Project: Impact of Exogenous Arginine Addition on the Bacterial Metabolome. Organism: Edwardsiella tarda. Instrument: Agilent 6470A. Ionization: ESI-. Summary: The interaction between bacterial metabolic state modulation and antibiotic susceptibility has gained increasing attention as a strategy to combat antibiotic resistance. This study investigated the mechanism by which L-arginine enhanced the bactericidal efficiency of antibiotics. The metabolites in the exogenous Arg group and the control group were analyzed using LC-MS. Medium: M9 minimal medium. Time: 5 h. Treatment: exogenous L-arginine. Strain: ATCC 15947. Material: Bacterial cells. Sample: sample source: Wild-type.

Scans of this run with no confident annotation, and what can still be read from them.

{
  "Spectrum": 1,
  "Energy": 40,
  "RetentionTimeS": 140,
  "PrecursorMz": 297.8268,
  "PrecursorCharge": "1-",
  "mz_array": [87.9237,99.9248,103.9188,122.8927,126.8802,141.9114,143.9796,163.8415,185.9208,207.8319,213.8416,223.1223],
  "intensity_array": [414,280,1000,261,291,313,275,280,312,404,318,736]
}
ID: Likely inorganic or metal-containing ion. Estimated probability 0.65.

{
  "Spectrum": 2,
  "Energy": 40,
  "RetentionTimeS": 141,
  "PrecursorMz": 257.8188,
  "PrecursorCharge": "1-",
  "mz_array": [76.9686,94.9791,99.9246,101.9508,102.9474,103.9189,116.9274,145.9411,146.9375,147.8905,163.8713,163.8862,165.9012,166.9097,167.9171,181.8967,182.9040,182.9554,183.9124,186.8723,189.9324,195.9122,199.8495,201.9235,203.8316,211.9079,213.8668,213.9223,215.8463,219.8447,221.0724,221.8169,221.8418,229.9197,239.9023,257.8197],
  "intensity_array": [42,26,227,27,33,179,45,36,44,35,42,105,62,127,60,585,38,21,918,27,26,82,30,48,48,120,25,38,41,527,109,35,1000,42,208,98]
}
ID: Likely inorganic or metal-containing ion. Estimated probability 0.80. The spectrum may be mixed.

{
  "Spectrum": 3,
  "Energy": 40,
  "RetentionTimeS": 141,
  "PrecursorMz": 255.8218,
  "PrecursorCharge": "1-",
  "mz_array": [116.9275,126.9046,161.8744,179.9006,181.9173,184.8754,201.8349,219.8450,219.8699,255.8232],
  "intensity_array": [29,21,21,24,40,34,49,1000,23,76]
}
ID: Likely inorganic or metal-containing ion. Estimated probability 0.80.

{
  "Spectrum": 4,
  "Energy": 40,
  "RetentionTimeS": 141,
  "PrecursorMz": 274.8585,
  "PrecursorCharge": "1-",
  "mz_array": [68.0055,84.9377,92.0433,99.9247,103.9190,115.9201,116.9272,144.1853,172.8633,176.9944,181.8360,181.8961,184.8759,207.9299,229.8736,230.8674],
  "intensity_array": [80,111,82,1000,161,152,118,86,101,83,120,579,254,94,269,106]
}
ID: Likely inorganic or metal-containing ion. Estimated probability 0.80.

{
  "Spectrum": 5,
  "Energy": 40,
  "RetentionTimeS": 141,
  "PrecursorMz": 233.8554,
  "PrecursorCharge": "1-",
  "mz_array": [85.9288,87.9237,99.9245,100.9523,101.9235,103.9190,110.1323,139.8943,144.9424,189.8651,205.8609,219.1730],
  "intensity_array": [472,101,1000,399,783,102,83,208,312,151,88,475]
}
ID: Likely inorganic or metal-containing ion. Estimated probability 0.80. The spectrum may be mixed.

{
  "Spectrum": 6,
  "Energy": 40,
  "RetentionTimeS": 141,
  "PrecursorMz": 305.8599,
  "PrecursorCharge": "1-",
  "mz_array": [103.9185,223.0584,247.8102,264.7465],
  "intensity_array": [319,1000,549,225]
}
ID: Likely inorganic or metal-containing ion. Estimated probability 0.65.

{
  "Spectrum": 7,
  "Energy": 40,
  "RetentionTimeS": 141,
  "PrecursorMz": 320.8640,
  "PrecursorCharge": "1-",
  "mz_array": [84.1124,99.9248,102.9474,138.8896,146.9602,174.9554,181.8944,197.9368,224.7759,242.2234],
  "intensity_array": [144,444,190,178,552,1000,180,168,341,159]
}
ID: Likely inorganic or metal-containing ion. Estimated probability 0.80. The spectrum may be mixed.

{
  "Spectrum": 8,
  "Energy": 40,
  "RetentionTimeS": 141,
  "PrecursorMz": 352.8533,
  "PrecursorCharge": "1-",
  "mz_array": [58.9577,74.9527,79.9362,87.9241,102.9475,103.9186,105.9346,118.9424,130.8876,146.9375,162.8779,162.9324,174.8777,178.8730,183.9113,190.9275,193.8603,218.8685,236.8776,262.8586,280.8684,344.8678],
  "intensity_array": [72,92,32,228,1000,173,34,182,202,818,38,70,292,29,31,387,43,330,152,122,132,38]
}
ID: Likely inorganic or metal-containing ion. Estimated probability 0.80.

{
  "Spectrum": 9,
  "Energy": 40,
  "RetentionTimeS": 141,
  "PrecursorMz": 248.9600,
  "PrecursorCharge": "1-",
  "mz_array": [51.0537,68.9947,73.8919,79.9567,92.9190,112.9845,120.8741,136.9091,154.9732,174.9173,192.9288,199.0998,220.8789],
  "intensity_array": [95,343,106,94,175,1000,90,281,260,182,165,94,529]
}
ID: Likely inorganic or metal-containing ion. Estimated probability 0.65.

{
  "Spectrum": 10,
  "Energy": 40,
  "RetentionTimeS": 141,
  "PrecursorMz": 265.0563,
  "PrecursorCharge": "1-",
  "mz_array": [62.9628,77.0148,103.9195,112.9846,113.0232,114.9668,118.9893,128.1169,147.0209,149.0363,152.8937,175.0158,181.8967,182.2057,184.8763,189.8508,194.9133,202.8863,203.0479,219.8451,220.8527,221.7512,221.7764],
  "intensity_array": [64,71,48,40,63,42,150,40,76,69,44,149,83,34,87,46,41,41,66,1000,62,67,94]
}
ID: Likely inorganic or metal-containing ion. Estimated probability 0.80. The spectrum may be mixed.

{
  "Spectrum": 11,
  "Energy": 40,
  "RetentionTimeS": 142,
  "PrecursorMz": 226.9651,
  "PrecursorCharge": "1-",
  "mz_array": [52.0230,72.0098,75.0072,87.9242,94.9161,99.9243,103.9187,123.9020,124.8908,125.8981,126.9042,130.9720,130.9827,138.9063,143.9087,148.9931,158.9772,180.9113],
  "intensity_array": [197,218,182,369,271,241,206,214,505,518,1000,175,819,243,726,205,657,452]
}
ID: Likely inorganic or metal-containing ion. Estimated probability 0.80. The spectrum may be mixed.

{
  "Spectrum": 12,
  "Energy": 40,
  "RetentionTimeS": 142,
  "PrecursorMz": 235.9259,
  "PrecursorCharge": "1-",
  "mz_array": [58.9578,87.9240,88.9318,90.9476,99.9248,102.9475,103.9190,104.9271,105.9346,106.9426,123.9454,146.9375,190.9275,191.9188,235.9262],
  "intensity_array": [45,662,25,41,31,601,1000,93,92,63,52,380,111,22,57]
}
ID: Likely inorganic or metal-containing ion. Estimated probability 0.80.

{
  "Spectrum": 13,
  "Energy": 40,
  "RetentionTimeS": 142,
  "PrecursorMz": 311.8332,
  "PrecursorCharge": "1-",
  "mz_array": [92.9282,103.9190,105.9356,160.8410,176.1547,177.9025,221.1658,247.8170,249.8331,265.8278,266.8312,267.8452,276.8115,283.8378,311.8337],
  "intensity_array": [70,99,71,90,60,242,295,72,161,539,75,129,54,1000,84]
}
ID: Likely inorganic or metal-containing ion. Estimated probability 0.80.

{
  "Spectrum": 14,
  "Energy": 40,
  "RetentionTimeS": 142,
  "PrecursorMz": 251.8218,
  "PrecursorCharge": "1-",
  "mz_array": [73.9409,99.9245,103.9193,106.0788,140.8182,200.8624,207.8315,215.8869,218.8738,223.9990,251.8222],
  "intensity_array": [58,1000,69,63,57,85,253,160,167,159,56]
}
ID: Likely inorganic or metal-containing ion. Estimated probability 0.80. The spectrum may be mixed.

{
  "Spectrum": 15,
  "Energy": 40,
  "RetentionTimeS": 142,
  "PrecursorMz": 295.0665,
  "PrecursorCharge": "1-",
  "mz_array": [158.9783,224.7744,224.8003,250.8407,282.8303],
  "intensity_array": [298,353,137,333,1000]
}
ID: Likely inorganic or metal-containing ion. This scan alone may not settle the call. Estimated probability 0.78. The spectrum may be mixed.
